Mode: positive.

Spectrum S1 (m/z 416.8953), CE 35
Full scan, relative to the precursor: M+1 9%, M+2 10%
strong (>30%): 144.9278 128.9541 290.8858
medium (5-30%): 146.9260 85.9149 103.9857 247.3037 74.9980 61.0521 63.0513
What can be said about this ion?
Likely inorganic or metal-containing ion. Retention time: 432 s.

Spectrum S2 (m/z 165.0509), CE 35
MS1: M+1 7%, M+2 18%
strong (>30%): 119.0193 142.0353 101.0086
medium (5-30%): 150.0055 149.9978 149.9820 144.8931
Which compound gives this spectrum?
Likely magnesium adduct ion: MgC6H9N2O2+. Retention time: 687 s.

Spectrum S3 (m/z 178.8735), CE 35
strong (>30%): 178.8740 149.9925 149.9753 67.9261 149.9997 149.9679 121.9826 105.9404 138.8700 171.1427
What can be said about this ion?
Likely inorganic or metal-containing ion. Retention time: 886 s.

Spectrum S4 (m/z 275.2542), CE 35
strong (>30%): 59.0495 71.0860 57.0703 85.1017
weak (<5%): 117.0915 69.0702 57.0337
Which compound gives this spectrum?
No confident match or formula. Retention time: 1053 s.

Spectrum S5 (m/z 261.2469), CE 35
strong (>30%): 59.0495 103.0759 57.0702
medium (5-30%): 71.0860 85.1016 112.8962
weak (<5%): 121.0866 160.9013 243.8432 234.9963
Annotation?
Unassigned. Retention time: 1054 s.

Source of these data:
Sample origin: Vibrio cholerae
Acquired on: Thermo Fusion Orbitrap
Strain: N16961 background
Method: hilic pos
Material: bacterial cells
This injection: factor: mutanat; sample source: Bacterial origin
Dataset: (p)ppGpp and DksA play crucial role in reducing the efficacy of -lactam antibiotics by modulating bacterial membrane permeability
